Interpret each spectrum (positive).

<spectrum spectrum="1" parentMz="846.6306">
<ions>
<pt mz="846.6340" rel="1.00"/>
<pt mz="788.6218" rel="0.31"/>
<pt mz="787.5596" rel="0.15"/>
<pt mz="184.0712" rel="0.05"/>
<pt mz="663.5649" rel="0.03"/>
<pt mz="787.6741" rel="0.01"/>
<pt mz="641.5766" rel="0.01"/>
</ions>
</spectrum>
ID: Tentative composition C48H90NNaO7P+. RT 493 s.

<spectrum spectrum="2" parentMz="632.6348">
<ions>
<pt mz="264.2673" rel="1.00" annotation="C18H34N+"/>
<pt mz="614.6074" rel="0.15"/>
<pt mz="614.6390" rel="0.14"/>
<pt mz="265.2719" rel="0.13"/>
<pt mz="282.2779" rel="0.13" annotation="C18H36NO+"/>
<pt mz="602.6074" rel="0.10"/>
<pt mz="446.3726" rel="0.08"/>
<pt mz="252.2737" rel="0.06"/>
<pt mz="266.2744" rel="0.06"/>
<pt mz="368.3969" rel="0.06"/>
<pt mz="282.3025" rel="0.05"/>
<pt mz="252.2637" rel="0.04"/>
<pt mz="370.3442" rel="0.03"/>
<pt mz="430.3735" rel="0.03"/>
<pt mz="614.6574" rel="0.03"/>
<pt mz="615.3585" rel="0.03"/>
</ions>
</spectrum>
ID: Tentative composition C42H82NO2+. Likely class: Sphingolipids. Estimated probability 0.80. RT 504 s.

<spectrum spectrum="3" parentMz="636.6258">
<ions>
<pt mz="618.6187" rel="1.00" annotation="C41H80NO2+ (H2O lost)"/>
<pt mz="264.2681" rel="0.30" annotation="C18H34N+"/>
<pt mz="636.6301" rel="0.26" annotation="precursor"/>
<pt mz="250.2522" rel="0.15" annotation="C17H32N+"/>
<pt mz="600.6063" rel="0.11" annotation="C41H78NO+ (2 H2O lost)"/>
<pt mz="282.2786" rel="0.05" annotation="C18H36NO+"/>
<pt mz="252.2709" rel="0.03"/>
<pt mz="588.6054" rel="0.03"/>
</ions>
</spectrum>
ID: A weak lead: Cer 41:1;O2, C41H81NO3, [M+H]+. Estimated probability 0.55. RT 524 s.

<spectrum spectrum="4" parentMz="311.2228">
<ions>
<pt mz="293.2099" rel="1.00" annotation="C18H29O3+ (H2O lost)"/>
<pt mz="311.2242" rel="0.23" annotation="precursor"/>
<pt mz="294.2068" rel="0.13"/>
<pt mz="221.1184" rel="0.11"/>
<pt mz="275.2080" rel="0.07"/>
<pt mz="257.1846" rel="0.03"/>
<pt mz="99.0793" rel="0.03"/>
<pt mz="125.0966" rel="0.02"/>
</ions>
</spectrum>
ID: Ion C18H31O4+, likely [M+H]+ of C18H30O4; structure open. This scan alone may not settle the call. Estimated probability 0.84. RT 529 s.

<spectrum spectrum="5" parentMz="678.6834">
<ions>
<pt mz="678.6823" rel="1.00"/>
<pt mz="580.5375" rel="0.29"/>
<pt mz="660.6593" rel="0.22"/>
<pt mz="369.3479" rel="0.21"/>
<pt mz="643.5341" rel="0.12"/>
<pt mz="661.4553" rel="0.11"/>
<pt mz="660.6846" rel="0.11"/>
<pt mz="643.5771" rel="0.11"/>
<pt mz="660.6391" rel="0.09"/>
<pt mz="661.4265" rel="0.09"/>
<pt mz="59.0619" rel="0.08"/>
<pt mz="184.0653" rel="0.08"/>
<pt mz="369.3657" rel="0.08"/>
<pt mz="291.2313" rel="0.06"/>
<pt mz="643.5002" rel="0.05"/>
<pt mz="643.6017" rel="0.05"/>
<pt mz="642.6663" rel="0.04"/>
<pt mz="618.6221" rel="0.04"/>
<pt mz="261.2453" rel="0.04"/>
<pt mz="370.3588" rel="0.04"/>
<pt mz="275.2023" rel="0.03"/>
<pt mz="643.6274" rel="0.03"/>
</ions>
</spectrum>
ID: Not annotated. RT 530 s.

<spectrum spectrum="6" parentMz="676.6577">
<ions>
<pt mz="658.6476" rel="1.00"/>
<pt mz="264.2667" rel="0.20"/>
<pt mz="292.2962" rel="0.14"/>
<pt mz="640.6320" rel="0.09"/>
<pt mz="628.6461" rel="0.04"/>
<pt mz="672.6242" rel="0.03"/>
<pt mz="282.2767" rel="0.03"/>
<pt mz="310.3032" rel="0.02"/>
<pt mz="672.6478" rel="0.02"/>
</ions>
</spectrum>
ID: Neutral losses: H2O to 658.6476. Formula candidates: C44H86NO3+ 0.91. Top candidate: [M+H]+ of C44H85NO3. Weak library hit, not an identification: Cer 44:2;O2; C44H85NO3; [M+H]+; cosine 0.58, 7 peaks. RT 535 s.

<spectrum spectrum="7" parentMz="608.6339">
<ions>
<pt mz="608.6317" rel="1.00" annotation="precursor"/>
<pt mz="268.2982" rel="0.19"/>
<pt mz="590.6240" rel="0.19" annotation="C40H80NO+ (H2O lost)"/>
<pt mz="340.3572" rel="0.07" annotation="C22H46NO+"/>
<pt mz="286.3085" rel="0.03"/>
<pt mz="591.6078" rel="0.01" annotation="C40H79O2+ (NH3 lost)"/>
<pt mz="591.3891" rel="0.01"/>
<pt mz="591.6343" rel="0.01"/>
<pt mz="496.2602" rel="0.01"/>
</ions>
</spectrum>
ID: Ion C40H82NO2+, likely [M+H]+ of C40H81NO2; structure open. Likely class: Fatty Acyls. Estimated probability 1.00. RT 537 s.
Ranked candidates for C40H81NO2 [M+H]+: 30% N-[(2S,3R)-3-hydroxyoctadecan-2-yl]docosanamide, CCCCCCCCCCCCCCCCCCCCCC(=O)NC(C)C(O)CCCCCCCCCCCCCCC; 5% CCCCCCCCCCCCCCCCCCCCCC(=O)NC(CO)CCCCCCCCCCCCCCCC (in silico); 65% not listed

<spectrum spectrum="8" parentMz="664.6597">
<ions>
<pt mz="646.6478" rel="1.00" annotation="C43H84NO2+ (H2O lost)"/>
<pt mz="664.6568" rel="0.29" annotation="precursor"/>
<pt mz="264.2672" rel="0.22"/>
<pt mz="278.2831" rel="0.17" annotation="C19H36N+"/>
<pt mz="628.6315" rel="0.13"/>
<pt mz="292.2986" rel="0.04"/>
<pt mz="608.3915" rel="0.03"/>
<pt mz="282.2775" rel="0.03"/>
<pt mz="616.6353" rel="0.03"/>
<pt mz="552.3311" rel="0.02"/>
<pt mz="296.2941" rel="0.02"/>
<pt mz="252.2661" rel="0.02"/>
<pt mz="496.2664" rel="0.02"/>
</ions>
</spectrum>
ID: A weak lead: Cer 43:1;O2, C43H85NO3, [M+H]+. Another ion of the same compound would help confirm this. Estimated probability 0.51. RT 544 s.

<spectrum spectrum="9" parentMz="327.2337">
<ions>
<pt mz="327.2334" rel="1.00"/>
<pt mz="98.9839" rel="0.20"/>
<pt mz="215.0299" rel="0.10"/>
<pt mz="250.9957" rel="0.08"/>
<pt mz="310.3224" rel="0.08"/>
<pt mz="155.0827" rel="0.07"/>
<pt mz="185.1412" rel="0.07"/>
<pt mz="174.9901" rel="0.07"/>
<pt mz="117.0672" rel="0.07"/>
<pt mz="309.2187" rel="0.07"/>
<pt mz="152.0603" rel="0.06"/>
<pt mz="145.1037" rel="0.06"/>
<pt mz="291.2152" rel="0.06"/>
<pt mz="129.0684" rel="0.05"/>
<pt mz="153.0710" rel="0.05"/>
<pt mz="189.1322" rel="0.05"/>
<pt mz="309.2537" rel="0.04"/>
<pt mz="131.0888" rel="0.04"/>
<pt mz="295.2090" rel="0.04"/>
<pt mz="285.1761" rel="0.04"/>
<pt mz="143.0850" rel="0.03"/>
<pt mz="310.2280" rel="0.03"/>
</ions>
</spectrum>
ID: Neutral losses: CH4O to 295.2090. RT 549 s.

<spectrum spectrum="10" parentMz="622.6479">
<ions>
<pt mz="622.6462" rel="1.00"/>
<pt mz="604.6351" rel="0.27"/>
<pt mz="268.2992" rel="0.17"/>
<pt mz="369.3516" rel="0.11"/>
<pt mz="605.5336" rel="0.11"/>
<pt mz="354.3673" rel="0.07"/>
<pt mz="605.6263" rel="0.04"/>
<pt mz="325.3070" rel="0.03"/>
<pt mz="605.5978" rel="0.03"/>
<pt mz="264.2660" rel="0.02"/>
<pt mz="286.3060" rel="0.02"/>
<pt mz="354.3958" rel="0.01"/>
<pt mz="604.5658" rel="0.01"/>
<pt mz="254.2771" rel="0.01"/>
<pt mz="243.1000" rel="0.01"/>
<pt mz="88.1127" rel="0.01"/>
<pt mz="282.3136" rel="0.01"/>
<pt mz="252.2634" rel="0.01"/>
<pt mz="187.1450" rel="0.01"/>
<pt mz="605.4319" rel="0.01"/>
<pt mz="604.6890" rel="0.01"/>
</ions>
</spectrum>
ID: Composition C41H84NO2+; not identified further. This scan alone may not settle the call. RT 550 s.

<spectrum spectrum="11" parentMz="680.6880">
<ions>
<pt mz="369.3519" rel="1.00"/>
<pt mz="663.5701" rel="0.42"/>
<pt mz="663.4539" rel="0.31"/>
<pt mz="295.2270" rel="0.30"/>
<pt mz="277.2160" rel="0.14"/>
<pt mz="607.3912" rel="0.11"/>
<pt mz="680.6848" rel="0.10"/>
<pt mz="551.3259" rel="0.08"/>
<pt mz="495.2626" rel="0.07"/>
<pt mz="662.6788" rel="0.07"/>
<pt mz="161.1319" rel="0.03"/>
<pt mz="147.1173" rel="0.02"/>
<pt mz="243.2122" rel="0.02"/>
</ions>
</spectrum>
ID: Composition C44H90NO3+; not identified further. RT 565 s.

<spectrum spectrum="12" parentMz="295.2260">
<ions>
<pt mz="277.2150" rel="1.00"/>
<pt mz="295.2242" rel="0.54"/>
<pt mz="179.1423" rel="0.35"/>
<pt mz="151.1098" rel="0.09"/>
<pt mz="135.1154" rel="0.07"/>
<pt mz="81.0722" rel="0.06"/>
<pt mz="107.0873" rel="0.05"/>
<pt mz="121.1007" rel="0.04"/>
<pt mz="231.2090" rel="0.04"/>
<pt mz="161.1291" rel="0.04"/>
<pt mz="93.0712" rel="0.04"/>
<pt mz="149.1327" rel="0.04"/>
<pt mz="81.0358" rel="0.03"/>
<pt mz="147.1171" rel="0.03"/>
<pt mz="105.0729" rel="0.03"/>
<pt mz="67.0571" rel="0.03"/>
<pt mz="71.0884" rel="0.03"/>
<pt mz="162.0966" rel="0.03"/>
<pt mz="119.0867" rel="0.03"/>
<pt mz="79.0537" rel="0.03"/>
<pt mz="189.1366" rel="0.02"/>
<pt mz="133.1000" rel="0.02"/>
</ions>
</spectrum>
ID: Neutral losses: H2O to 277.2150. Formula candidates: C18H31O3+ 0.96. Top candidate: [M+H]+ of C18H30O3. Assuming C18H31O3+: main product ions: 277.2150 C18H29O2+, 179.1423 C12H19O+, 121.1007 C9H13+. RT 567 s.

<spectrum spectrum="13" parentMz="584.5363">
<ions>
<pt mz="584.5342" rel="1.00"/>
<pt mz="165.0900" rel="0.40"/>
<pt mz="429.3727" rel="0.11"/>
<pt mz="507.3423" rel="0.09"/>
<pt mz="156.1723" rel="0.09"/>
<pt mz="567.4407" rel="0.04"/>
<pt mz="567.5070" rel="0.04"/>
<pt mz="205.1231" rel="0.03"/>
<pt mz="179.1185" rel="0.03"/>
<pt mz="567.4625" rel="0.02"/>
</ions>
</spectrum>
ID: Formula candidates: C34H70N3O4+ 0.41. RT 567 s.

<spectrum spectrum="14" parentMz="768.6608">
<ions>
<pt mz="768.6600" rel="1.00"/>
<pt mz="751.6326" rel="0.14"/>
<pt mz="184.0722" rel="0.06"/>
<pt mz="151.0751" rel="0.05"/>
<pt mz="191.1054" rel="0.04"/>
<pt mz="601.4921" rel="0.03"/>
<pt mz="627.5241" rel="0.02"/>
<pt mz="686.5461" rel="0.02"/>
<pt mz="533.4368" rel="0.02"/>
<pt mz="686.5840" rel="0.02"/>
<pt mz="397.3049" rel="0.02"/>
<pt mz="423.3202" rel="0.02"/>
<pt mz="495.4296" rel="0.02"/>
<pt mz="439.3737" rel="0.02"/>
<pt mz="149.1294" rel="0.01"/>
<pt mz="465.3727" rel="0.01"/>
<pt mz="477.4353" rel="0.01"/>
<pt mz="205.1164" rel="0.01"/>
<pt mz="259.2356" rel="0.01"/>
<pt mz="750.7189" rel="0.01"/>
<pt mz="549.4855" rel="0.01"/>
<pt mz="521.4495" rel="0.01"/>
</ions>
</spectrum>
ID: Unknown. RT 570 s.

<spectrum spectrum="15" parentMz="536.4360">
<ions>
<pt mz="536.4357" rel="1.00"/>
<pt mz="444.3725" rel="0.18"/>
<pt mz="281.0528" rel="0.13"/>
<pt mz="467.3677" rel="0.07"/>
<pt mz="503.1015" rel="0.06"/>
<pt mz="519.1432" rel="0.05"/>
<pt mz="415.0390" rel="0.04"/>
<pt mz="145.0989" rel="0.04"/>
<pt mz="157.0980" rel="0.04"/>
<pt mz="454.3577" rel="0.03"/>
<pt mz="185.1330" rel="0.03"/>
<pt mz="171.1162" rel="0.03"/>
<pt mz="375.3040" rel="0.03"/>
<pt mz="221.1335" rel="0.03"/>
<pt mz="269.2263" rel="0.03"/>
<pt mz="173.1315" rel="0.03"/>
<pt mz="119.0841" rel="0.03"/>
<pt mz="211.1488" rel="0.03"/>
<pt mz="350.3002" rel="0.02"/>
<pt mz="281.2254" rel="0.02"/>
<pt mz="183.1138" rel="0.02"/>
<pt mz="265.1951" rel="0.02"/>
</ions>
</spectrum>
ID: Low-mass fragments fit 171.1162 C13H15+. RT 577 s.

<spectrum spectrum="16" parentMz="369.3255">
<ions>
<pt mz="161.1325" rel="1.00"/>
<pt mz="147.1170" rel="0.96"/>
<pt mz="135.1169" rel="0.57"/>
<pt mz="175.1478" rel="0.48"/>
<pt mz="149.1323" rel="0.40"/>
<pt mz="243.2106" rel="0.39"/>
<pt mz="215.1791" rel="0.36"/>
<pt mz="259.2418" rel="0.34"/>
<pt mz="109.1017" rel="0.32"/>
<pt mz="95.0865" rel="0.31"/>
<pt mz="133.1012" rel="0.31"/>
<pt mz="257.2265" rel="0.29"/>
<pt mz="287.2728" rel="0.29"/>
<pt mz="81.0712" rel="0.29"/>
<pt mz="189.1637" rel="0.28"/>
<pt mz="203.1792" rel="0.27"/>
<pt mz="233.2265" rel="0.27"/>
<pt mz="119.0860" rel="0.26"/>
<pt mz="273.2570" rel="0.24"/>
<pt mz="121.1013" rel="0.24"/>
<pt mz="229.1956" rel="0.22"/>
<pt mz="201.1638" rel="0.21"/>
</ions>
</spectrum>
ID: Low-mass fragments fit 161.1325 C12H17+, 149.1323 C11H17+, 147.1170 C11H15+, 135.1169 C10H15+, 133.1012 C10H13+, 121.1013 C9H13+, 119.0860 C9H11+, 109.1017 C8H13+. RT 632 s.

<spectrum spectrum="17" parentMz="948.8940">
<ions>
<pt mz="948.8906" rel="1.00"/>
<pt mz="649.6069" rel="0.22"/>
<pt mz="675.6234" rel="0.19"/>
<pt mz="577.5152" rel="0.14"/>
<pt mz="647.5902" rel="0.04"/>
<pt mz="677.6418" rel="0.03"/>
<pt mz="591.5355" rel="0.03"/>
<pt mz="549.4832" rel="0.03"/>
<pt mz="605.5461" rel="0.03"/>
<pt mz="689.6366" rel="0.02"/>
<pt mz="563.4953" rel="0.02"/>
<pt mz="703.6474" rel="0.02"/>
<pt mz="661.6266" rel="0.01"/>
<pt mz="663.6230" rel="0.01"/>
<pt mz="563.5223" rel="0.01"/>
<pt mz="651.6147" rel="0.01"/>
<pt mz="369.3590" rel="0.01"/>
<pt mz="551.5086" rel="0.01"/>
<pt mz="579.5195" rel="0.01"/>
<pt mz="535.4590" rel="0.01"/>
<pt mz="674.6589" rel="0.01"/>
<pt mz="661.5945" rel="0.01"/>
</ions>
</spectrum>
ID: Composition C60H118NO6+; not identified further. This scan alone may not settle the call. RT 685 s.

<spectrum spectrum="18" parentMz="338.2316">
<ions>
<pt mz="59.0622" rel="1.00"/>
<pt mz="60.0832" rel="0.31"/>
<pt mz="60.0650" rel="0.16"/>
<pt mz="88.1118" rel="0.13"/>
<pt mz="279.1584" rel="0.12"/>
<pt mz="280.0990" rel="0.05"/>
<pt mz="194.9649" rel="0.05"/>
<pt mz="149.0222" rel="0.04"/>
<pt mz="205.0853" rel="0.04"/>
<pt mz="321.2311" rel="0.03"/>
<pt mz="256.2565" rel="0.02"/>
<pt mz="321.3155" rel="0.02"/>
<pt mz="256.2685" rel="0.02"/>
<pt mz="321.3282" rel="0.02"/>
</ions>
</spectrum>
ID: Neutral losses: C3H9N to 279.1584. Low-mass fragments fit 88.1118 C5H14N+. RT 696 s.

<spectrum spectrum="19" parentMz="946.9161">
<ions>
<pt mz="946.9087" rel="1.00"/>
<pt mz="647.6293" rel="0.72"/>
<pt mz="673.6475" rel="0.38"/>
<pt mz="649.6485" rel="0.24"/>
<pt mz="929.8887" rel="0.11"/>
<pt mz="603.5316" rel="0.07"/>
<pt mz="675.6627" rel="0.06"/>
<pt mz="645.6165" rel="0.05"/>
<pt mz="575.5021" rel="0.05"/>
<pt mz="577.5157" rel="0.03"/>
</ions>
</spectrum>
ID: Neutral losses: NH3 to 929.8887. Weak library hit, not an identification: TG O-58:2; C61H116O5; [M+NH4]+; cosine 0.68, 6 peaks. RT 705 s.

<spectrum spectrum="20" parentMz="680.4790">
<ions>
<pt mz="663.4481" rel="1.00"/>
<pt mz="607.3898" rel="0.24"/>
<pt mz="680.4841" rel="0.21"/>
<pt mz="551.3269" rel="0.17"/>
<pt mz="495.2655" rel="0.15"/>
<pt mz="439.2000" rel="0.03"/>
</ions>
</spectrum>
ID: Tentative composition C42H67NO4P+. RT 741 s.

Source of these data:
This injection: material: pooled human plasma standard; method: QTOF positive mode; run type: standard
Study: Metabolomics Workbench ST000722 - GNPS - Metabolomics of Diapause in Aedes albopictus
Tags: Metabolomics Workbench, ST000722, MS analysis
